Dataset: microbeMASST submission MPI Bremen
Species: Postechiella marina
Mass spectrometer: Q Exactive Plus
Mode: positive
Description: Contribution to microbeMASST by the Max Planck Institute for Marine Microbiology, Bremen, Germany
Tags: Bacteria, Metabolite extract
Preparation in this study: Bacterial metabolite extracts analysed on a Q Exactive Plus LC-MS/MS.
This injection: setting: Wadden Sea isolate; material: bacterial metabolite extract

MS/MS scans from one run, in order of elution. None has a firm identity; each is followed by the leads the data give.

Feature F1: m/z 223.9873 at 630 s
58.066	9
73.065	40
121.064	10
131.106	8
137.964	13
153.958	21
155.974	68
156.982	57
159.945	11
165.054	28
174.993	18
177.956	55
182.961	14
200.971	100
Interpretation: Reads as inorganic or metal-containing ion.

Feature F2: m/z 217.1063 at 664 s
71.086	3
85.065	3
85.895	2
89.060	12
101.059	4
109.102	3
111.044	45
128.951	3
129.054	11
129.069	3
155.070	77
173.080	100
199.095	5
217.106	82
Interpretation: Tentatively Lactone G (AA-DEG), O=C1CCCCC(=O)OCCOCCO1 (C10H16O5, [M+H]+). This scan alone may not settle the call.
Annotated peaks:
- 217.106 C10H17O5+ (precursor)
- 199.095 C10H15O4+ loss of H2O
- 173.080 C8H13O4+ loss of C2H4O
- 155.070 C8H11O3+ loss of C2H6O2
- 129.054 C6H9O3+ loss of C4H8O2
- 111.044 C6H7O2+
- 89.060 C4H9O2+
Structure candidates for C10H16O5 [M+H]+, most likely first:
- Lactone G (AA-DEG), O=C1CCCCC(=O)OCCOCCO1 (0.57)
- something else (0.43)

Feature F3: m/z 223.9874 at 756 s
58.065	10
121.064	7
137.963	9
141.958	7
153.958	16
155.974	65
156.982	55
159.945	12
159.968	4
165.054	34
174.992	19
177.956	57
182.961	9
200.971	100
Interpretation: Reads as inorganic or metal-containing ion.

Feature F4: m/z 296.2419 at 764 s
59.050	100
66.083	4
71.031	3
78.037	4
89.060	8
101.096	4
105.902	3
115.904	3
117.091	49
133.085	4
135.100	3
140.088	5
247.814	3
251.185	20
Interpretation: Best ion formula, uncertain: C14H34NO5+.
Annotated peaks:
- 251.185 C12H27O5+ loss of C2H7N
- 133.085 C6H13O3+
- 117.091 C6H13O2+
- 89.060 C4H9O2+
- 59.050 C3H7O+
Structure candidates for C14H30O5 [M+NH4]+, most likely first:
- CCOCC(C)OCC(C)OCC(C)OCC(C)O (0.27)
- 2-[2-[2-(2-ethoxypropoxy)propoxy]propoxy]propan-1-ol, CCOC(C)COC(C)COC(C)COC(C)CO (0.08)
- CCOCCCOCCCOCCCOCCCO (in silico) (0.03)
- something else (0.62)

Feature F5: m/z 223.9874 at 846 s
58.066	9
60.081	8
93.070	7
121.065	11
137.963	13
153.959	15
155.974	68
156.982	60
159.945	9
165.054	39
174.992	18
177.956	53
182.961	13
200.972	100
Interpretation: Reads as inorganic or metal-containing ion.

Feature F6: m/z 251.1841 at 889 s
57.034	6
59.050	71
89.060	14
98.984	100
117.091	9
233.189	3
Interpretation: Composition C12H27O5+; not identified further. Much of the strong signal is not assigned to this ion.

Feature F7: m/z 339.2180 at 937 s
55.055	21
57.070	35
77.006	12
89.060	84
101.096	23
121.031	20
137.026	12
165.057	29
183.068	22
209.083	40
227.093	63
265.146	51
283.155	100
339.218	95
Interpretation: Best ion formula, uncertain: C16H35O5S+.
Annotated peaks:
- 339.218 C16H35O5S+ (precursor)
- 283.155 C12H27O5S+ loss of C4H8
- 265.146 C12H25O4S+ loss of C4H10O
- 227.093 C8H19O5S+
- 209.083 C8H17O4S+
- 183.068 C6H15O4S+
- 165.057 C6H13O3S+
- 137.026 C4H9O3S+
- 121.031 C4H9O2S+
- 101.096 C6H13O+
- 89.060 C4H9O2+
- 77.006 C2H5OS+
- 57.070 C4H9+
- 55.055 C4H7+
Structure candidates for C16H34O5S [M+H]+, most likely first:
- CCCCOCCOCCS(=O)CCOCCOCCCC (in silico) (0.16)
- something else (0.84)

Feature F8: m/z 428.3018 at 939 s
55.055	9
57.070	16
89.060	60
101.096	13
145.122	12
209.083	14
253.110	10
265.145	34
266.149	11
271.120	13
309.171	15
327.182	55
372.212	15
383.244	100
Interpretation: Likely formula C20H42O6S ([M+NH4]+, ion C20H46NO6S+).
Annotated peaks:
- 383.244 C18H39O6S+ loss of C2H7N
- 327.182 C14H31O6S+
- 271.120 C10H23O6S+
- 209.083 C8H17O4S+
- 145.122 C8H17O2+
- 101.096 C6H13O+
- 89.060 C4H9O2+
- 57.070 C4H9+
- 55.055 C4H7+
Structure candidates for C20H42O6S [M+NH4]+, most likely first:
- CCCCCCOCCOCCS(=O)CCOCCOCCOCCCC (in silico) (0.11)
- something else (0.89)

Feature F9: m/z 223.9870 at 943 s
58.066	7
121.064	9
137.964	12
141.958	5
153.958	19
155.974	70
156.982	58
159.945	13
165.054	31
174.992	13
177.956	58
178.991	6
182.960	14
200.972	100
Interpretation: Reads as inorganic or metal-containing ion.

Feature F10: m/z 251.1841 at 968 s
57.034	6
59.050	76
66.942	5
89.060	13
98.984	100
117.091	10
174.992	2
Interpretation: Composition C12H27O5+; not identified further. Much of the strong signal is not assigned to this ion.

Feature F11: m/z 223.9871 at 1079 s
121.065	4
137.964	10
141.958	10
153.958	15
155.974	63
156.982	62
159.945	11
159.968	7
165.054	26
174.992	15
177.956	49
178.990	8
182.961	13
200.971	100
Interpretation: Reads as inorganic or metal-containing ion.

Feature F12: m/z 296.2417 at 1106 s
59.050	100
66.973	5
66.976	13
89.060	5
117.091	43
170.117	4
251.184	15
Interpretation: Likely formula C14H30O5 ([M+NH4]+, ion C14H34NO5+).
Annotated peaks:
- 251.184 C12H27O5+ loss of C2H7N
- 117.091 C6H13O2+
- 89.060 C4H9O2+
- 59.050 C3H7O+
Structure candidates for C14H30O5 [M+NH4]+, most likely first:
- CCOCC(C)OCC(C)OCC(C)OCC(C)O (0.27)
- 2-[2-[2-(2-ethoxypropoxy)propoxy]propoxy]propan-1-ol, CCOC(C)COC(C)COC(C)COC(C)CO (0.08)
- CCOCCCOCCCOCCCOCCCO (in silico) (0.03)
- something else (0.62)

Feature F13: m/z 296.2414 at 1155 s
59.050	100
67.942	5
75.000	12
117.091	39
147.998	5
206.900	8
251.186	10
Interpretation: Best ion formula, uncertain: C14H34NO5+.
Annotated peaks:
- 251.186 C12H27O5+ loss of C2H7N
- 117.091 C6H13O2+
- 59.050 C3H7O+
Structure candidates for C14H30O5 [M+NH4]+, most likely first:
- CCOCC(C)OCC(C)OCC(C)OCC(C)O (0.27)
- 2-[2-[2-(2-ethoxypropoxy)propoxy]propoxy]propan-1-ol, CCOC(C)COC(C)COC(C)COC(C)CO (0.08)
- CCOCCCOCCCOCCCOCCCO (in silico) (0.03)
- something else (0.62)

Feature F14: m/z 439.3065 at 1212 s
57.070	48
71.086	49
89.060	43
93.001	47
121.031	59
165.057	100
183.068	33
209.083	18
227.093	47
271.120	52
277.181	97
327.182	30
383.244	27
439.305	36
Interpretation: Neutral losses: C4H8 to 383.244. Fragments with one fitting formula: 89.060 C4H9O2+, 71.086 C5H11+, 57.070 C4H9+. Often a marker: 89.060 (polyethylene glycol unit); isomers are possible. No confident formula. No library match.

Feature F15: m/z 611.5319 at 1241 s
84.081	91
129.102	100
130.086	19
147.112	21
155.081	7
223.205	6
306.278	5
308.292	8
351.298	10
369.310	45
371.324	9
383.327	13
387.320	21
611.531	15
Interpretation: Tentatively 5-amino-2-(9-undecanoyloxyicosanoylamino)pentanoic acid, CCCCCCCCCCCC(CCCCCCCC(=O)NC(CCCN)C(=O)O)OC(=O)CCCCCCCCCC or a related isomer (C36H70N2O5, [M+H]+). Class: Carboxylic acids and derivatives.
Annotated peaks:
- 611.531 C36H71N2O5+ (precursor)
- 387.320 C21H43N2O4+
- 383.327 C22H43N2O3+
- 371.324 C21H43N2O3+
- 369.310 C21H41N2O3+
- 351.298 C21H39N2O2+
- 308.292 C20H38NO+
- 306.278 C20H36NO+
- 223.205 C15H27O+
- 155.081 C7H11N2O2+
- 147.112 C6H15N2O2+
- 130.086 C6H12NO2+
- 129.102 C6H13N2O+
- 84.081 C5H10N+

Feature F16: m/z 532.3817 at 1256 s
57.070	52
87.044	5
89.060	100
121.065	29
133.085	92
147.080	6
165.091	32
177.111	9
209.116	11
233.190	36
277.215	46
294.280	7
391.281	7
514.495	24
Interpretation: [M+NH4]+ of C28H50O8, probably CC(C)(C)CC(C)(C)c1ccc(OCCOCCOCCOCCOCCOCCOCCO)cc1. Class: Benzene and substituted derivatives.
Annotated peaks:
- 294.280 C19H36NO+
- 277.215 C18H29O2+ (piece *CCOCCOc1ccc(C(C)(C)CC(C)(C)C)cc1)
- 233.190 C16H25O+ (piece *CCOc1ccc(C(C)(C)CC(C)(C)C)cc1)
- 209.116 C12H17O3+
- 165.091 C10H13O2+
- 147.080 C10H11O+
- 121.065 C8H9O+
- 87.044 C4H7O2+
- 57.070 C4H9+ (piece *C(C)(C)C)
Structure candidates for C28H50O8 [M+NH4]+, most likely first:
- CC(C)(C)CC(C)(C)c1ccc(OCCOCCOCCOCCOCCOCCOCCO)cc1 (0.77)
- something else (0.23)

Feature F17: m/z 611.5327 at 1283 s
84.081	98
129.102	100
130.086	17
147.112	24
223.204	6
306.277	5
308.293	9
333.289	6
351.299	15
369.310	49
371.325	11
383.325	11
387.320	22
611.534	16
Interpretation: Tentatively 5-amino-2-(9-undecanoyloxyicosanoylamino)pentanoic acid, CCCCCCCCCCCC(CCCCCCCC(=O)NC(CCCN)C(=O)O)OC(=O)CCCCCCCCCC or a related isomer (C36H70N2O5, [M+H]+). Class: Carboxylic acids and derivatives.
Annotated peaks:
- 611.534 C36H71N2O5+ (precursor)
- 387.320 C21H43N2O4+
- 383.325 C22H43N2O3+
- 371.325 C21H43N2O3+
- 369.310 C21H41N2O3+
- 351.299 C21H39N2O2+
- 333.289 C21H37N2O+
- 308.293 C20H38NO+
- 306.277 C20H36NO+
- 223.204 C15H27O+
- 147.112 C6H15N2O2+
- 130.086 C6H12NO2+
- 129.102 C6H13N2O+
- 84.081 C5H10N+

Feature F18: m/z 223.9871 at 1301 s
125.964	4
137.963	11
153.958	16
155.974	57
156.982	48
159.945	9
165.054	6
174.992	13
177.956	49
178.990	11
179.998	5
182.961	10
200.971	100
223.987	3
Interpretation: Reads as inorganic or metal-containing ion.

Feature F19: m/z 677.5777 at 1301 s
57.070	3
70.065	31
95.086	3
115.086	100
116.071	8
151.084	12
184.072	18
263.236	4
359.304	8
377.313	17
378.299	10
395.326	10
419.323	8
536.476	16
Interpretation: Tentatively CCCC=CCC=CCCCCCCCC(=O)OC(CCCCCCCCCCC)CCCCCCCC(=O)NC(CCCN)C(=O)O or a related isomer (C41H76N2O5, [M+H]+).
Annotated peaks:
- 395.326 C23H43N2O3+
- 378.299 C23H40NO3+
- 359.304 C23H39N2O+
- 184.072 C9H12O4+•
- 116.071 C5H10NO2+
- 115.086 C5H11N2O+
- 70.065 C4H8N+

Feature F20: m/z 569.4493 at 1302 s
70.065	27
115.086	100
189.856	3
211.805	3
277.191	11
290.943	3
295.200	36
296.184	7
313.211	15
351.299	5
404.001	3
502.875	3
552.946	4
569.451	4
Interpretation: Likely formula C32H60N2O6 ([M+H]+, ion C32H61N2O6+). Class: Carboxylic acids and derivatives.
Annotated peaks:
- 569.451 C32H61N2O6+ (precursor)
- 351.299 C21H39N2O2+
- 313.211 C16H29N2O4+
- 296.184 C16H26NO4+
- 295.200 C16H27N2O3+
- 277.191 C16H25N2O2+
- 115.086 C5H11N2O+
- 70.065 C4H8N+

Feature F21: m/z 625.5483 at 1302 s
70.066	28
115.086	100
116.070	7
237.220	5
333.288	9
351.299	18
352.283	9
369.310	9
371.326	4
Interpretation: Tentatively CCCCCCCCCCCCCCCC(=O)OC(CCCCCCCCCCCCC)CC(=O)NC(CCCN)C(=O)O or a related isomer (C37H72N2O5, [M+H]+). Class: Carboxylic acids and derivatives.
Annotated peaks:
- 369.310 C21H41N2O3+
- 352.283 C21H38NO3+
- 351.299 C21H39N2O2+
- 333.288 C21H37N2O+
- 237.220 C16H29O+
- 116.070 C5H10NO2+
- 115.086 C5H11N2O+
- 70.066 C4H8N+
Structure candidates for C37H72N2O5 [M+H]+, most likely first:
- CCCCCCCCCCCCCCCC(=O)OC(CCCCCCCCCCCCC)CC(=O)NC(CCCN)C(=O)O (0.42)
- CCCCCCCCCCCCCCCC(=O)OC(CCCCCCCC)CCCCCCC(=O)NC(CCCN)C(=O)O (0.04)
- something else (0.54)

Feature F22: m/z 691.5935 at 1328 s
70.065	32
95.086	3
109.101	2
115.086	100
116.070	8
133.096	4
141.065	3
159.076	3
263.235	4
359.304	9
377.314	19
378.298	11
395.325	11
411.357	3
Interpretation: Tentatively CCCCCC=CCC=CCCCCCCCCCC(=O)OC(CCCCCCCC)CCCCCCCC(=O)NC(CCCN)C(=O)O or a related isomer (C42H78N2O5, [M+H]+).
Annotated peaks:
- 395.325 C23H43N2O3+
- 378.298 C23H40NO3+
- 377.314 C23H41N2O2+
- 359.304 C23H39N2O+
- 263.235 C18H31O+
- 133.096 C5H13N2O2+
- 116.070 C5H10NO2+
- 115.086 C5H11N2O+
- 70.065 C4H8N+

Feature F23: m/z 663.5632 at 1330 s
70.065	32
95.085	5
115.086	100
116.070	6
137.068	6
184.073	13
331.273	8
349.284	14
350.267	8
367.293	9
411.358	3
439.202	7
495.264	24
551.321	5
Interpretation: Tentatively CCCCCCC=CC(CCCCCCC(=O)NC(CCCN)C(=O)O)OC(=O)CCCCCCCC=CCCCCCCCCC or a related isomer (C40H74N2O5, [M+H]+).
Annotated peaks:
- 367.293 C21H39N2O3+
- 350.267 C21H36NO3+
- 349.284 C21H37N2O2+
- 331.273 C21H35N2O+
- 184.073 C9H12O4+•
- 116.070 C5H10NO2+
- 115.086 C5H11N2O+
- 95.085 C7H11+
- 70.065 C4H8N+
Structure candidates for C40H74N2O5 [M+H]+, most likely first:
- CCCCCCC=CC(CCCCCCC(=O)NC(CCCN)C(=O)O)OC(=O)CCCCCCCC=CCCCCCCCCC (0.41)
- CCCC=CCC=CCCCCCCCC(=O)OC(CCCCCCCCCC)CCCCCCCC(=O)NC(CCCN)C(=O)O (0.03)
- CCCCCCC=CCC=CCCCCCCCCCC(=O)OC(CCCCCC)CCCCCCC(=O)NC(CCCN)C(=O)O (0.03)
- something else (0.53)

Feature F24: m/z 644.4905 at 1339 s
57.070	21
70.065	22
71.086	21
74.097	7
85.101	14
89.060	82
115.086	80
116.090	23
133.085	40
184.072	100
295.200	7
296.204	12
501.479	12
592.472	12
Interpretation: Fragments with one fitting formula: 115.086 C5H11N2O+, 89.060 C4H9O2+, 85.101 C6H13+, 74.097 C4H12N+, 71.086 C5H11+, 70.065 C4H8N+, 57.070 C4H9+. Often a marker: 89.060 (polyethylene glycol unit), 70.065 (proline immonium); isomers are possible. No confident formula. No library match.

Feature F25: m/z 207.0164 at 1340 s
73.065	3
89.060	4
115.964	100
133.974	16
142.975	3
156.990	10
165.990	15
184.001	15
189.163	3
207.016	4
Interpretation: Reads as inorganic or metal-containing ion.

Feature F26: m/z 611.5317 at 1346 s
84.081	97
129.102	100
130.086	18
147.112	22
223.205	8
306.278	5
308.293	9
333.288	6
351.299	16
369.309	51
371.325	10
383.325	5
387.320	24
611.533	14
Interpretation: Tentatively 5-amino-2-(9-undecanoyloxyicosanoylamino)pentanoic acid, CCCCCCCCCCCC(CCCCCCCC(=O)NC(CCCN)C(=O)O)OC(=O)CCCCCCCCCC or a related isomer (C36H70N2O5, [M+H]+). Class: Carboxylic acids and derivatives.
Annotated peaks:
- 611.533 C36H71N2O5+ (precursor)
- 387.320 C21H43N2O4+
- 383.325 C22H43N2O3+
- 371.325 C21H43N2O3+
- 369.309 C21H41N2O3+
- 351.299 C21H39N2O2+
- 333.288 C21H37N2O+
- 308.293 C20H38NO+
- 306.278 C20H36NO+
- 223.205 C15H27O+
- 147.112 C6H15N2O2+
- 130.086 C6H12NO2+
- 129.102 C6H13N2O+
- 84.081 C5H10N+

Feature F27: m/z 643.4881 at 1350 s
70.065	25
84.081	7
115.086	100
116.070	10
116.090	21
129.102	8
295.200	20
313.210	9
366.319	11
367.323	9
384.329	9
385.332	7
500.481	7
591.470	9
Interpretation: Fragments with one fitting formula: 116.070 C5H10NO2+, 115.086 C5H11N2O+, 84.081 C5H10N+, 70.065 C4H8N+. Often a marker: 70.065 (proline immonium); isomers are possible. No confident formula. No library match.

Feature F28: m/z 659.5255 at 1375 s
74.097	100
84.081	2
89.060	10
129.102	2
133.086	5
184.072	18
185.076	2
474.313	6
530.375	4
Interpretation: Best ion formula, uncertain: C38H72N2NaO5+. Another ion of the same compound would help confirm this.
Annotated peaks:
- 74.097 C4H12N+

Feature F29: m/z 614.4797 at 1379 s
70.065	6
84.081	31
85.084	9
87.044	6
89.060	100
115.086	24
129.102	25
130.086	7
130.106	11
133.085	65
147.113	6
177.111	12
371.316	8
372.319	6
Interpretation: Best ion formula, uncertain: C31H68NO10+.
Annotated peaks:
- 177.111 C8H17O4+
- 133.085 C6H13O3+
- 89.060 C4H9O2+
- 87.044 C4H7O2+
